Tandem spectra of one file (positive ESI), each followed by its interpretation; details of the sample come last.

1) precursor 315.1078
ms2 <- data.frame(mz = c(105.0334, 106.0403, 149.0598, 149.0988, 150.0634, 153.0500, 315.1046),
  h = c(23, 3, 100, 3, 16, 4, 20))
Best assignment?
Candidate ion formulas, none certain: C14H19O8+, score 0.46. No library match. Retention 38 s.

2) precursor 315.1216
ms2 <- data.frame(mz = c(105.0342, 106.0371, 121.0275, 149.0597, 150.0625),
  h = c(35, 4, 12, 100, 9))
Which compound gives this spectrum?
[M+H]+ of C18H18O5; probably Diethylene glycol dibenzoate, O=C(OCCOCCOC(=O)c1ccccc1)c1ccccc1 or a near isomer. Confidence 0.89. Retention 50 s.
Peaks: 105.0342 C7H5O+ | 121.0275 C7H5O2+ (C11H14O3 lost) | 149.0597 C9H9O2+ (C9H10O3 lost)
Ranked candidates for C18H18O5 [M+H]+: 0.42 Diethylene glycol dibenzoate, O=C(OCCOCCOC(=O)c1ccccc1)c1ccccc1 | 0.58 something else

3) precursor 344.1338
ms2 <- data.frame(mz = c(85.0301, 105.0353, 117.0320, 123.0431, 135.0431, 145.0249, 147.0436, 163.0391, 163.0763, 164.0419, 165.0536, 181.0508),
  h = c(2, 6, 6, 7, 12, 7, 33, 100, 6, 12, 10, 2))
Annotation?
[M+NH4]+ of C15H18O8; a weak lead is Coumaroyl Hexoside, O=C(C=Cc1ccc(O)cc1)OC1OC(CO)C(O)C(O)C1O or something close to it. This scan alone may not settle the call. Confidence 0.53. Retention 118 s.
Peaks: 123.0431 C7H7O2+ | 135.0431 C8H7O2+ | 147.0436 C9H7O2+ (C6H15NO6 lost) | 163.0391 C9H7O3+ (C6H15NO5 lost) | 163.0763 C10H11O2+ (C5H11NO6 lost)
Ranked candidates for C15H18O8 [M+NH4]+: 0.53 Coumaroyl Hexoside, O=C(C=Cc1ccc(O)cc1)OC1OC(CO)C(O)C(O)C1O | 0.04 O=C(C=Cc1ccccc1O)OC1OC(CO)C(O)C(O)C1O | 0.04 O=C(C=Cc1ccc(O)cc1)OCC1OC(O)C(O)C(O)C1O | 0.04 O=C(O)C=Cc1ccc(OC2OC(CO)C(O)C(O)C2O)cc1 | 0.35 something else

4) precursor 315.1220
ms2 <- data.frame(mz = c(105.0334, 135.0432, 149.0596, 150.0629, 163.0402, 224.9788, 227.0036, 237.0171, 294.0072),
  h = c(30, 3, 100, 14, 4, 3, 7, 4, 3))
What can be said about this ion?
[M+H]+ of C18H18O5; probably Diethylene glycol dibenzoate, O=C(OCCOCCOC(=O)c1ccccc1)c1ccccc1 or a near isomer. Confidence 0.88. Retention 124 s.
Peaks: 105.0334 C7H5O+ | 149.0596 C9H9O2+ (C9H10O3 lost)
Ranked candidates for C18H18O5 [M+H]+: 0.42 Diethylene glycol dibenzoate, O=C(OCCOCCOC(=O)c1ccccc1)c1ccccc1 | 0.58 something else

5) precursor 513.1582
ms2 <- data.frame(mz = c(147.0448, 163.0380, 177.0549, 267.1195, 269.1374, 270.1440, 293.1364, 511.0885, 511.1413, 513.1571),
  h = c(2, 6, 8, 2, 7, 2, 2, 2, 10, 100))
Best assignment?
Ion formula probably C21H30NaO13+. Confidence 0.72. Retention 173 s.
Peaks: 147.0448 C9H7O2+ | 163.0380 C9H7O3+ | 177.0549 C10H9O3+ | 267.1195 C12H20NaO5+ | 269.1374 C14H21O5+ | 293.1364 C14H22NaO5+ | 513.1571 precursor

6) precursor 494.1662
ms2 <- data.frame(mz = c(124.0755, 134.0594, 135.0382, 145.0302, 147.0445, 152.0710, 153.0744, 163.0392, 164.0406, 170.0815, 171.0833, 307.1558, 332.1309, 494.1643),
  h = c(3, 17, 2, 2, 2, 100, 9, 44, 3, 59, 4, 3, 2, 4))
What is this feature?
Ion formula probably C23H28NO11+. This scan alone may not settle the call. Confidence 0.86. Retention 182 s.
Peaks: 134.0594 C8H8NO+ | 152.0710 C8H10NO2+ | 163.0392 C9H7O3+ | 170.0815 C8H12NO3+ | 494.1643 precursor

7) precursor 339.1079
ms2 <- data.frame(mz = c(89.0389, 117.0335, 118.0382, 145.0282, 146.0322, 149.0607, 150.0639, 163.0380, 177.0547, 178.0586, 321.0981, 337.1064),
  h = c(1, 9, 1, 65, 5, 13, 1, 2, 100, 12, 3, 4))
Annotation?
[M+H-H2O]+ of C16H20O9; a weak lead is HY-N2723, COc1cc(C=CC(=O)OCC2OC(O)C(O)C(O)C2O)ccc1O or something close to it. Class: Cinnamic acids and derivatives. Confidence 0.51. Retention 187 s.
Peaks: 117.0335 C8H5O+ | 145.0282 C9H5O2+ (C7H14O6 lost) | 149.0607 C9H9O2+ (C7H10O6 lost) | 177.0547 C10H9O3+ (C6H10O5 lost)
Ranked candidates for C16H20O9 [M+H-H2O]+: 0.10 HY-N2723, COc1cc(C=CC(=O)OCC2OC(O)C(O)C(O)C2O)ccc1O | 0.10 Feruloyl Hexoside, COc1cc(C=CC(=O)OC2OC(CO)C(O)C(O)C2O)ccc1O | 0.80 something else

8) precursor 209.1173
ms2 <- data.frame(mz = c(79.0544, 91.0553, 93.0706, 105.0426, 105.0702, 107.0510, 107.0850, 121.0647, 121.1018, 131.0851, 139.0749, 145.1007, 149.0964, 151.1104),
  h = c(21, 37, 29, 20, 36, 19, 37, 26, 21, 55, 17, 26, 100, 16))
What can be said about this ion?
[M+H-H2O]+ of C12H18O4; a weak lead is 12-hydroxyjasmonic acid, O=C(O)CC1CCC(=O)C1CC=CCCO or something close to it. Confidence 0.62. Retention 192 s.
Peaks: 79.0544 C6H7+ (C6H10O3 lost) | 93.0706 C7H9+ (C5H8O3 lost) | 105.0702 C8H9+ (C4H8O3 lost) | 107.0850 C8H11+ (C4H6O3 lost) | 121.0647 C8H9O+ (C4H8O2 lost) | 121.1018 C9H13+ (C3H4O3 lost) | 131.0851 C10H11+ (C2H6O3 lost) | 139.0749 C8H11O2+ (C4H6O lost) | 145.1007 C11H13+ (CH2O2 + H2O lost) | 149.0964 C10H13O+ (C2H4O2 lost)
Ranked candidates for C12H18O4 [M+H-H2O]+: 0.22 12-hydroxyjasmonic acid, O=C(O)CC1CCC(=O)C1CC=CCCO | 0.06 4'-hydroxyjasmonic acid, CC(O)C=CCC1C(=O)CCC1CC(=O)O | 0.72 something else

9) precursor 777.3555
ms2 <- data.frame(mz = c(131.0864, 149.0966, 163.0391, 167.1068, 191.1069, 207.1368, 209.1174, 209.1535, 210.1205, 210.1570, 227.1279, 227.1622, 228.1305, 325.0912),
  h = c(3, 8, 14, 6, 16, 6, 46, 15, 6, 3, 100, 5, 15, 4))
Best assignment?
Ion formula probably C36H57O18+. Confidence 0.73. Retention 192 s.
Peaks: 149.0966 C10H13O+ | 163.0391 C9H7O3+ | 167.1068 C10H15O2+ | 191.1069 C12H15O2+ | 209.1174 C12H17O3+ | 209.1535 C13H21O2+ | 227.1279 C12H19O4+ | 325.0912 C15H17O8+
Ranked candidates for C18H28O9 [2M+H]+: 0.30 12:4+3O fatty acyl hexoside, O=C(O)CC1CCC(=O)C1CC=CCCOC1OC(CO)C(O)C(O)C1O | 0.08 CC=CC(CC1C(=O)CCC1CC(=O)O)OC1OC(CO)C(O)C(O)C1O | 0.62 something else

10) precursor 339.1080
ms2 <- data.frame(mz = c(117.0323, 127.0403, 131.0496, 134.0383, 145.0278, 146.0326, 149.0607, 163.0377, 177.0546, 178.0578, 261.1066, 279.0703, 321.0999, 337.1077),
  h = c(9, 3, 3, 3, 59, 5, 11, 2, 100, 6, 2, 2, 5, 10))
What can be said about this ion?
The ion is C16H19O8+. This scan alone may not settle the call. Confidence 0.94. Retention 220 s.
Peaks: 145.0278 C9H5O2+ (C7H14O6 lost) | 149.0607 C9H9O2+ (C7H10O6 lost) | 177.0546 C10H9O3+ (C6H10O5 lost)

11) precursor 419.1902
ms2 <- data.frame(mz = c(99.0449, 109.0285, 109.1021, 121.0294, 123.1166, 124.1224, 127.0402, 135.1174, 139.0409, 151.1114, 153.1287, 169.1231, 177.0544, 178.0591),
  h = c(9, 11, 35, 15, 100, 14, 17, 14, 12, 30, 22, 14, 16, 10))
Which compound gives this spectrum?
The ion is C19H31O10+. This scan alone may not settle the call. Confidence 0.91. Retention 233 s.
Peaks: 99.0449 C5H7O2+ | 109.0285 C6H5O2+ | 109.1021 C8H13+ | 121.0294 C7H5O2+ | 123.1166 C9H15+ | 135.1174 C10H15+ | 151.1114 C10H15O+ | 169.1231 C10H17O2+ | 177.0544 C10H9O3+
Ranked candidates for C19H30O10 [M+H]+: 0.11 CC(C)C1=CC(OC2OC(COC(=O)CC(=O)O)C(O)C(O)C2O)C(C)(O)CC1 | 0.04 CC(C)C1=C(OC2OC(COC(=O)CC(=O)O)C(O)C(O)C2O)CC(C)(O)CC1 | 0.85 something else

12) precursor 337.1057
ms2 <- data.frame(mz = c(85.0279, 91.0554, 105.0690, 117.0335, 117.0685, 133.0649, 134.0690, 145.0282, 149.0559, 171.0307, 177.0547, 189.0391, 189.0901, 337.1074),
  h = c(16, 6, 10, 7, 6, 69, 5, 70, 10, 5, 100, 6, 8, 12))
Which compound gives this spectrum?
Ion formula probably C18H18NaO5+. This scan alone may not settle the call. Confidence 0.71. Retention 239 s.
Peaks: 85.0279 C4H5O2+ | 105.0690 C8H9+ | 117.0335 C8H5O+ | 133.0649 C9H9O+ | 145.0282 C9H5O2+ (C9H13NaO3 lost) | 177.0547 C10H9O3+ (C8H9NaO2 lost) | 189.0901 C12H13O2+ (C6H5NaO3 lost) | 337.1074 precursor

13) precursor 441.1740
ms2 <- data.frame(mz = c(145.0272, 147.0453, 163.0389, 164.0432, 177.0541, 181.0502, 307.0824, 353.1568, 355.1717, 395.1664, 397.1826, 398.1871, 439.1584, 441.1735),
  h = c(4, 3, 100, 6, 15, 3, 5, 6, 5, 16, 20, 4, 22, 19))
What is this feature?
Likely formula C19H30O10 ([M+Na]+, ion C19H30NaO10+). This scan alone may not settle the call. Confidence 0.81. Retention 241 s.
Peaks: 163.0389 C9H7O3+ | 177.0541 C10H9O3+ | 353.1568 C16H26NaO7+ (C3H4O3 lost) | 355.1717 C16H28NaO7+ (C3H2O3 lost) | 397.1826 C18H30NaO8+ (CO2 lost) | 441.1735 precursor
Ranked candidates for C19H30O10 [M+Na]+: 0.14 CC(C)C1=CC(OC2OC(COC(=O)CC(=O)O)C(O)C(O)C2O)C(C)(O)CC1 | 0.04 C=CC(C)(O)CCC=C(C)COC1OC(COC(=O)CC(=O)O)C(O)C(O)C1O (in silico) | 0.82 something else

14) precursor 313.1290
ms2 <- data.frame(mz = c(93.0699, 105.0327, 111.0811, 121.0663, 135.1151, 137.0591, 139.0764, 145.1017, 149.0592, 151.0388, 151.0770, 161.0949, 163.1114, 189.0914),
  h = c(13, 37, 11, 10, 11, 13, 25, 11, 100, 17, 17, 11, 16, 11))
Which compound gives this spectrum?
Likely formula C15H20O7 ([M+H]+, ion C15H21O7+). This scan alone may not settle the call. Confidence 0.79. Retention 243 s.
Peaks: 93.0699 C7H9+ | 105.0327 C7H5O+ | 111.0811 C7H11O+ | 137.0591 C8H9O2+ (C7H12O5 lost) | 145.1017 C11H13+ (C4H8O7 lost) | 149.0592 C9H9O2+ (C6H12O5 lost) | 151.0388 C8H7O3+ (C7H14O4 lost) | 163.1114 C11H15O+ (C4H6O6 lost) | 189.0914 C12H13O2+ (C3H8O5 lost)
Ranked candidates for C15H20O7 [M+H]+: 0.16 2-[2-[2-(2-benzoyloxyethoxy)ethoxy]ethoxy]acetic acid, O=C(O)COCCOCCOCCOC(=O)c1ccccc1 | 0.84 something else

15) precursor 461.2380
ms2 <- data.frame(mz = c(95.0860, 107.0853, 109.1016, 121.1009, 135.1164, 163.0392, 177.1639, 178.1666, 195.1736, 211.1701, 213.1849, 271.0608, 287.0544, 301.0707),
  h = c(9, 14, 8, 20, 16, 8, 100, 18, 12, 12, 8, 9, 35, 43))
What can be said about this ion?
Likely formula C22H36O10 ([M+H]+, ion C22H37O10+). Confidence 0.79. Retention 255 s.
Peaks: 95.0860 C7H11+ | 107.0853 C8H11+ | 109.1016 C8H13+ | 121.1009 C9H13+ | 135.1164 C10H15+ | 163.0392 C9H7O3+ | 177.1639 C13H21+ | 195.1736 C13H23O+ | 211.1701 C13H23O2+ | 213.1849 C13H25O2+

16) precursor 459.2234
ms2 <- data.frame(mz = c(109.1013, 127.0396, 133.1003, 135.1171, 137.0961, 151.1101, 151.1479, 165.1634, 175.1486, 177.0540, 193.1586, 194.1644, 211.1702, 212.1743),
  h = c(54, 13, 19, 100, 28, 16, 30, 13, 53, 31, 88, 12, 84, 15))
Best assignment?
[M+H]+ of C22H34O10; a weak lead is CC1=CC(=O)CC(C)(C)C1CCC(C)OC1OC(COC(=O)CC(=O)O)C(O)C(O)C1O or something close to it. Confidence 0.67. Retention 261 s.
Peaks: 109.1013 C8H13+ | 127.0396 C6H7O3+ | 133.1003 C10H13+ | 135.1171 C10H15+ | 137.0961 C9H13O+ | 151.1479 C11H19+ | 165.1634 C12H21+ | 175.1486 C13H19+ | 177.0540 C10H9O3+ | 193.1586 C13H21O+ | 211.1702 C13H23O2+
Ranked candidates for C22H34O10 [M+H]+: 0.67 CC1=CC(=O)CC(C)(C)C1CCC(C)OC1OC(COC(=O)CC(=O)O)C(O)C(O)C1O | 0.33 something else

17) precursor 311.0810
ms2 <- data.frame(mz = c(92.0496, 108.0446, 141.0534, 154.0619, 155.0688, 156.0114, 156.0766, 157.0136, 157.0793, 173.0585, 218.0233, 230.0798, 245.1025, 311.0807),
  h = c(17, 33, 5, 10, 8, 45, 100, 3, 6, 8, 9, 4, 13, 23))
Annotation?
Likely Sulfadimethoxine, COc1cc(NS(=O)(=O)c2ccc(N)cc2)nc(OC)n1 (C12H14N4O4S, [M+H]+). Class: Benzene and substituted derivatives. Confidence 0.79. Retention 262 s.
Peaks: 92.0496 C6H6N+ (*c1ccc(N)cc1) | 108.0446 C6H6NO+ | 154.0619 C6H8N3O2+ (*Nc1cc(OC)nc(OC)n1) | 156.0114 C6H6NO2S+ (*S(=O)(=O)c1ccc(N)cc1) | 156.0766 C6H10N3O2+ (*Nc1cc(OC)nc(OC)n1) | 218.0233 C6H8N3O4S+ (*S(=O)(=O)Nc1cc(OC)nc(OC)n1) | 245.1025 C12H13N4O2+ (H2O2S lost) | 311.0807 precursor
Ranked candidates for C12H14N4O4S [M+H]+: 0.79 Sulfadimethoxine, COc1cc(NS(=O)(=O)c2ccc(N)cc2)nc(OC)n1 | 0.09 sulphamoprine, COc1cc(OC)nc(NS(=O)(=O)c2ccc(N)cc2)n1 | 0.05 Sulfadoxine, COc1ncnc(NS(=O)(=O)c2ccc(N)cc2)c1OC | 0.07 something else

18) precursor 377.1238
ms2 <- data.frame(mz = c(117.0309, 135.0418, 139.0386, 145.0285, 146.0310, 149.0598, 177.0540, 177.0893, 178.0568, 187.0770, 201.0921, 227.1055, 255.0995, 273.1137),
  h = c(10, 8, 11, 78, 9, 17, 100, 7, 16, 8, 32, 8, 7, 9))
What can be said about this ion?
Ion formula probably C19H21O8+. Confidence 0.53. Retention 271 s.
Peaks: 139.0386 C7H7O3+ | 145.0285 C9H5O2+ | 149.0598 C9H9O2+ | 177.0540 C10H9O3+

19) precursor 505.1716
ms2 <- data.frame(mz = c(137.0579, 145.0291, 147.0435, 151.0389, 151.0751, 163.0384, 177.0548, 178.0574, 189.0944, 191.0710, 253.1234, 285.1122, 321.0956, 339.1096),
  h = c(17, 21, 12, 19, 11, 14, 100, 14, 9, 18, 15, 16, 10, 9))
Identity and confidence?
Ion formula probably C25H29O11+. Confidence 0.79. Retention 274 s.
Peaks: 145.0291 C9H5O2+ | 147.0435 C9H7O2+ | 151.0389 C8H7O3+ | 151.0751 C9H11O2+ | 163.0384 C9H7O3+ | 177.0548 C10H9O3+ | 191.0710 C11H11O3+ | 285.1122 C17H17O4+

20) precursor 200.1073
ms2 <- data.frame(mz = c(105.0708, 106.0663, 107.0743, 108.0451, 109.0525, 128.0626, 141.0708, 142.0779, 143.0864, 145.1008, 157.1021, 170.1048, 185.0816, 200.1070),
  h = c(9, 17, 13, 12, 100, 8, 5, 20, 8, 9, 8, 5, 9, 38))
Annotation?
Likely formula C13H13NO ([M+H]+, ion C13H14NO+). This scan alone may not settle the call. Confidence 0.93. Retention 337 s.
Peaks: 105.0708 C8H9+ (C5H5NO lost) | 108.0451 C6H6NO+ (C7H8 lost) | 109.0525 C6H7NO+• | 141.0708 C11H9+ (C2H5NO lost) | 142.0779 C11H10+• | 143.0864 C11H11+ (C2H3NO lost) | 145.1008 C11H13+ (C2HNO lost) | 157.1021 C12H13+ (HNCO lost) | 200.1070 precursor

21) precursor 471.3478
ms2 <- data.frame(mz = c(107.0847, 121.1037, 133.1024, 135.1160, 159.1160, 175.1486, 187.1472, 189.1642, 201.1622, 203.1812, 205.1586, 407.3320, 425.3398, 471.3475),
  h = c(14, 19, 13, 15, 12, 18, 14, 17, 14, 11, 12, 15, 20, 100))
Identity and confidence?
The ion is C30H47O4+. Retention 422 s.

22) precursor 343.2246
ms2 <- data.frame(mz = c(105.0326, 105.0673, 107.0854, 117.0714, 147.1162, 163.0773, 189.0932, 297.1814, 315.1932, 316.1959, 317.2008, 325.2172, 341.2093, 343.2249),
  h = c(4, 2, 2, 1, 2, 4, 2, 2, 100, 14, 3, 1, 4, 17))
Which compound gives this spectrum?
[M+Na]+ of C20H32O3; a weak lead is 11-(3,4-dimethyl-5-propylfuran-2-yl)undec-10-enoic acid, CCCc1oc(C=CCCCCCCCCC(=O)O)c(C)c1C or something close to it. Another ion of the same compound would help confirm this. Confidence 0.55. Retention 424 s.
Peaks: 315.1932 C18H28NaO3+ (C2H4 lost) | 343.2249 precursor

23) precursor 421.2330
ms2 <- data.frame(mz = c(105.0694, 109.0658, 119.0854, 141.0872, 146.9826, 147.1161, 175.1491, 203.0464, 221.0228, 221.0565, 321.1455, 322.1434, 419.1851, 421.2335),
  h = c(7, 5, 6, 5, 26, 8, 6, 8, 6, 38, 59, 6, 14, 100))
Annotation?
The ion is C18H39NaO7P+. This scan alone may not settle the call. Retention 439 s.

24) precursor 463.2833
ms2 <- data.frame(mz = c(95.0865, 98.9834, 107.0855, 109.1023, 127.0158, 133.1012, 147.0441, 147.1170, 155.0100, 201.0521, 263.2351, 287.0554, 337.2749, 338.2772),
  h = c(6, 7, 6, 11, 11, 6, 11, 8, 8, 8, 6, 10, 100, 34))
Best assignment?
The ion is C23H44O7P+. Retention 451 s.

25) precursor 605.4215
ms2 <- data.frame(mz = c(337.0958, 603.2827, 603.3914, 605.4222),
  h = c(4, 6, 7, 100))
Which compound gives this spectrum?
Ion formula probably C30H62NaO10+. Another ion of the same compound would help confirm this. Retention 466 s.

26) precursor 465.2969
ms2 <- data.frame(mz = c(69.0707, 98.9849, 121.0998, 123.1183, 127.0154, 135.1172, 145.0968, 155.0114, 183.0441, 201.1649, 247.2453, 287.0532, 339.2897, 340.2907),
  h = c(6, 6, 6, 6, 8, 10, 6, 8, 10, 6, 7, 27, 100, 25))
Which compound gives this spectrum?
[M+H]+ of C23H45O7P; a weak lead is CCCCCCCCC=CCCCCCCCC(=O)OCC(O)COP(=O)(O)OCC or something close to it. Class: Glycerophospholipids. Another ion of the same compound would help confirm this. Confidence 0.50. Retention 483 s.
Peaks: 69.0707 C5H9+ | 98.9849 H4O4P+ | 127.0154 C2H8O4P+ | 135.1172 C10H15+ | 155.0114 C3H8O5P+ | 339.2897 C21H39O3+ (C2H7O4P lost)

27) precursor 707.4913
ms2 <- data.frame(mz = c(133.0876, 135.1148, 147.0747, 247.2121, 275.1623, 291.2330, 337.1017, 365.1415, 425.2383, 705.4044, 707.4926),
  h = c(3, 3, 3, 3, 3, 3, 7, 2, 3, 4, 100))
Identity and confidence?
Ion formula probably C35H72NaO12+. Another ion of the same compound would help confirm this. Retention 486 s.

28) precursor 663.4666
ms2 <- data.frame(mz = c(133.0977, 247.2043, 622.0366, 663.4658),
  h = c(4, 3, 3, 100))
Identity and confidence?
Ion formula probably C33H68NaO11+. Another ion of the same compound would help confirm this. Retention 487 s.

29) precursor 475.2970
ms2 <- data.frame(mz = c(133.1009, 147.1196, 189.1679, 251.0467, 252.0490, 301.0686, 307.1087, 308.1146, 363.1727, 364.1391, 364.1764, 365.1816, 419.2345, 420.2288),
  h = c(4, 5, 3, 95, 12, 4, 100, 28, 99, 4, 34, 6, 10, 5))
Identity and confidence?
Likely formula C28H43O4P ([M+H]+, ion C28H44O4P+). Confidence 0.90. Retention 505 s.
Peaks: 133.1009 C10H13+ | 251.0467 C12H12O4P+ | 307.1087 C16H20O4P+ (C12H24 lost) | 363.1727 C20H28O4P+ (C8H16 lost) | 419.2345 C24H36O4P+ (C4H8 lost)
Ranked candidates for C28H43O4P [M+H]+: 0.30 bis(2,4-ditert-butylphenyl) hydrogen phosphate, CC(C)(C)c1ccc(OP(=O)(O)Oc2ccc(C(C)(C)C)cc2C(C)(C)C)c(C(C)(C)C)c1 | 0.07 bis(2,6-ditert-butylphenyl) hydrogen phosphate, CC(C)(C)c1cccc(C(C)(C)C)c1OP(=O)(O)Oc1c(C(C)(C)C)cccc1C(C)(C)C | 0.04 CC(C)(C)CC(C)(C)c1ccc(OP(=O)(O)Oc2ccc(C(C)(C)CC(C)(C)C)cc2)cc1 | 0.03 bis(3,5-ditert-butylphenyl) hydrogen phosphate, CC(C)(C)c1cc(OP(=O)(O)Oc2cc(C(C)(C)C)cc(C(C)(C)C)c2)cc(C(C)(C)C)c1 | 0.56 something else

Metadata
Source given for the study: food metagenome
Acquired on: maXis
Study design: Untargeted LC-MS/MS foodomics survey of many different foods (plants, meats, fish, teas, nuts) extracted with ethanol. Each sample is a different food item, so the design is a catalogue of food types rather than an intervention.
Setting: food
Extract: ethanol
Food type: Lavendar
Method: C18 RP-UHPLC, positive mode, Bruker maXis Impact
Material: lavender
Title: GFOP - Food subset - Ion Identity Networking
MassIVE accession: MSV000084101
